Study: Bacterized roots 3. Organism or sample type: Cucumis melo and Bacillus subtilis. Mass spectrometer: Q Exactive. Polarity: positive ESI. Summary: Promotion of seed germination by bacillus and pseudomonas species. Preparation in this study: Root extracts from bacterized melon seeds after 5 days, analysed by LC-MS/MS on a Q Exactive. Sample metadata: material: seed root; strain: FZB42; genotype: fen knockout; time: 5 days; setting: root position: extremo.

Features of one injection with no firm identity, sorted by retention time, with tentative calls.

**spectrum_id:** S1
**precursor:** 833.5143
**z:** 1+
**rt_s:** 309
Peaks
mz 79.0544 abund 16 (C6H7+)
mz 81.0698 abund 27 (C6H9+)
mz 83.0855 abund 12 (C6H11+)
mz 85.1010 abund 10 (C6H13+)
mz 91.0540 abund 7 (C7H7+)
mz 93.0697 abund 26 (C7H9+)
mz 95.0854 abund 28 (C7H11+)
mz 105.0696 abund 7 (C8H9+)
mz 107.0853 abund 10 (C8H11+)
mz 109.1010 abund 19 (C8H13+)
mz 121.1011 abund 17 (C9H13+)
mz 123.1165 abund 7 (C9H15+)
mz 133.1011 abund 8 (C10H13+)
mz 135.1167 abund 9 (C10H15+)
mz 573.4872 abund 100 (C37H65O4+)
Assignment: Tentatively the lipid PI 34:3 (C43H77O13P, [M+H]+). (p = 0.53)

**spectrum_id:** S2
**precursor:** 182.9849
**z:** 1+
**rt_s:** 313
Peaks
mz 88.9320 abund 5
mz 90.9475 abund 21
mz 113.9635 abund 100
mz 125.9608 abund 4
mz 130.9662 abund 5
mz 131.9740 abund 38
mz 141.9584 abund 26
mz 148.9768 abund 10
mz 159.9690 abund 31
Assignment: Reads as inorganic or metal-containing ion. (p = 0.80)

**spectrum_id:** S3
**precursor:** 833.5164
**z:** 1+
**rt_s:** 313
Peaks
mz 79.0544 abund 10 (C6H7+)
mz 81.0699 abund 21 (C6H9+)
mz 83.0855 abund 8 (C6H11+)
mz 85.1011 abund 9 (C6H13+)
mz 91.0543 abund 7 (C7H7+)
mz 93.0698 abund 16 (C7H9+)
mz 95.0854 abund 24 (C7H11+)
mz 105.0699 abund 6 (C8H9+)
mz 107.0853 abund 12 (C8H11+)
mz 109.1007 abund 12 (C8H13+)
mz 119.0857 abund 7 (C9H11+)
mz 121.1008 abund 11 (C9H13+)
mz 131.0856 abund 5 (C10H11+)
mz 133.1010 abund 5 (C10H13+)
mz 135.1167 abund 9 (C10H15+)
mz 239.2366 abund 5 (C16H31O+)
mz 573.4865 abund 100 (C37H65O4+)
Assignment: Tentatively the lipid PI 34:3 (C43H77O13P, [M+H]+). (p = 0.53)

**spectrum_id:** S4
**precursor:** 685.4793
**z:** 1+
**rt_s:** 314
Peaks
mz 79.0544 abund 12 (C6H7+)
mz 81.0699 abund 30 (C6H9+)
mz 83.0857 abund 11 (C6H11+)
mz 85.1011 abund 21 (C6H13+)
mz 93.0698 abund 29 (C7H9+)
mz 95.0852 abund 37 (C7H11+)
mz 97.1012 abund 8 (C7H13+)
mz 105.0698 abund 12 (C8H9+)
mz 107.0853 abund 20 (C8H11+)
mz 109.1014 abund 26 (C8H13+)
mz 112.9994 abund 5 (CH6O4P+)
mz 121.1010 abund 22 (C9H13+)
mz 123.1162 abund 7 (C9H15+)
mz 133.1009 abund 8 (C10H13+)
mz 135.1164 abund 8 (C10H15+)
mz 147.1158 abund 6 (C11H15+)
mz 159.1159 abund 9 (C12H15+)
mz 169.0260 abund 9 (C4H10O5P+)
mz 173.1323 abund 7 (C13H17+)
mz 243.2089 abund 7
mz 261.2211 abund 20 (C18H29O+)
mz 264.0580 abund 5
mz 286.2040 abund 5
mz 313.2731 abund 9 (C19H37O3+)
mz 317.2460 abund 18 (C21H33O2+)
mz 318.0653 abund 6
mz 554.8030 abund 6
mz 573.4876 abund 100 (C37H65O4+)
Assignment: Tentatively CCC=CCC=CCC=CCCCCCCCC(=O)OC(COC(=O)CCCCCCCCCCCCCCC)COP(=O)(O)OC or a related isomer (C38H69O8P, [M+H]+). Likely class: Glycerophospholipids. (p = 0.55).
Ranked candidates for C38H69O8P [M+H]+: CCC=CCC=CCC=CCCCCCCCC(=O)OC(COC(=O)CCCCCCCCCCCCCCC)COP(=O)(O)OC, p=55%; CCC=CCC=CCC=CCCCCCCCC(=O)OCC(COP(=O)(O)OC)OC(=O)CCCCCCCCCCCCCCC (in silico), p=5%; something else, p=40%

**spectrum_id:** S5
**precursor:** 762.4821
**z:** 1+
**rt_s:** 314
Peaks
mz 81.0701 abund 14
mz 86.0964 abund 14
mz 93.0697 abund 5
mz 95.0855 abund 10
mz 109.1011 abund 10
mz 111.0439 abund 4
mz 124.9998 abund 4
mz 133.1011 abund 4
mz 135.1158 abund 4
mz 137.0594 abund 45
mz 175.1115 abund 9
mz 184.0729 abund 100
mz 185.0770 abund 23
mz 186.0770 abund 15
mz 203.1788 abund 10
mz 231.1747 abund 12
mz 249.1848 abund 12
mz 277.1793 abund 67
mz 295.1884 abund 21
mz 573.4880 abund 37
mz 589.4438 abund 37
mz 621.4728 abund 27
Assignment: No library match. Formula: undetermined. By mass alone: 109.1011 C8H13+, 95.0855 C7H11+, 86.0964 C5H12N+, 81.0701 C6H9+.

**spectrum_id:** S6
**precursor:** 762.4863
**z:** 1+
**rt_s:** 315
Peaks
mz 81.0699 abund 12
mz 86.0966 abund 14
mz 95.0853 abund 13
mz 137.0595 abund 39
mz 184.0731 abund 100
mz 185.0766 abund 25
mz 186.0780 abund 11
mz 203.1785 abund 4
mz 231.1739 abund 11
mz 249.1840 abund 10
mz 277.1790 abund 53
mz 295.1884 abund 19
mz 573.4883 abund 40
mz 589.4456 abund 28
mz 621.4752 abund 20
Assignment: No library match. Formula: undetermined. By mass alone: 95.0853 C7H11+, 86.0966 C5H12N+, 81.0699 C6H9+.

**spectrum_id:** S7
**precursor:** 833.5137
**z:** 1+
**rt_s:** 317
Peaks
mz 79.0543 abund 10 (C6H7+)
mz 81.0699 abund 25 (C6H9+)
mz 83.0855 abund 9 (C6H11+)
mz 85.1011 abund 10 (C6H13+)
mz 91.0541 abund 7 (C7H7+)
mz 93.0697 abund 24 (C7H9+)
mz 95.0854 abund 30 (C7H11+)
mz 97.1011 abund 7 (C7H13+)
mz 105.0695 abund 5 (C8H9+)
mz 107.0854 abund 10 (C8H11+)
mz 109.1010 abund 18 (C8H13+)
mz 119.0849 abund 5 (C9H11+)
mz 121.1010 abund 12 (C9H13+)
mz 123.1165 abund 5 (C9H15+)
mz 135.1167 abund 7 (C10H15+)
mz 145.1013 abund 4 (C11H13+)
mz 147.1165 abund 5 (C11H15+)
mz 239.2362 abund 5 (C16H31O+)
mz 261.2206 abund 5 (C18H29O+)
mz 313.2714 abund 4
mz 573.4872 abund 100 (C37H65O4+)
Assignment: Tentatively the lipid PI 34:3 (C43H77O13P, [M+H]+). (p = 0.53)

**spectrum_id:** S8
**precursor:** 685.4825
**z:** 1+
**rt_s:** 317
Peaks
mz 79.0542 abund 8 (C6H7+)
mz 81.0700 abund 28 (C6H9+)
mz 83.0855 abund 18 (C6H11+)
mz 85.1013 abund 9 (C6H13+)
mz 87.0104 abund 4
mz 93.0698 abund 24 (C7H9+)
mz 95.0852 abund 42 (C7H11+)
mz 97.1005 abund 5 (C7H13+)
mz 107.0855 abund 16 (C8H11+)
mz 109.1012 abund 19 (C8H13+)
mz 109.9063 abund 4
mz 112.9996 abund 7 (CH6O4P+)
mz 121.1008 abund 9 (C9H13+)
mz 123.1163 abund 6 (C9H15+)
mz 135.1167 abund 15 (C10H15+)
mz 147.1169 abund 4 (C11H15+)
mz 149.1323 abund 8 (C11H17+)
mz 163.1472 abund 4 (C12H19+)
mz 169.0257 abund 25 (C4H10O5P+)
mz 195.9900 abund 4
mz 243.2108 abund 4 (C18H27+)
mz 261.2212 abund 17 (C18H29O+)
mz 313.2729 abund 19 (C19H37O3+)
mz 317.2472 abund 5 (C21H33O2+)
mz 333.8252 abund 4
mz 556.0352 abund 4
mz 573.4105 abund 11
mz 573.4874 abund 100 (C37H65O4+)
Assignment: Tentatively CCC=CCC=CCC=CCCCCCCCC(=O)OC(COC(=O)CCCCCCCCCCCCCCC)COP(=O)(O)OC or a related isomer (C38H69O8P, [M+H]+). Likely class: Glycerophospholipids. (p = 0.55).
Ranked candidates for C38H69O8P [M+H]+: CCC=CCC=CCC=CCCCCCCCC(=O)OC(COC(=O)CCCCCCCCCCCCCCC)COP(=O)(O)OC, p=55%; CCC=CCC=CCC=CCCCCCCCC(=O)OCC(COP(=O)(O)OC)OC(=O)CCCCCCCCCCCCCCC (in silico), p=5%; something else, p=40%
